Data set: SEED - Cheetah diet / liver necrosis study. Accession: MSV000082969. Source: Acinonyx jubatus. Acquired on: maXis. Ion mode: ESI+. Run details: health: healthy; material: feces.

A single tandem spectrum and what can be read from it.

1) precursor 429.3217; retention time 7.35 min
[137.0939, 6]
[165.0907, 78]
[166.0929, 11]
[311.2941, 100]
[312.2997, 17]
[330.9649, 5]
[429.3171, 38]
Best ion formula, uncertain: C24H45O6+. This scan alone may not settle the call. Confidence 0.80.
Assigned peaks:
  429.3171 C24H45O6+ precursor
  311.2941 C20H39O2+
  165.0907 C10H13O2+
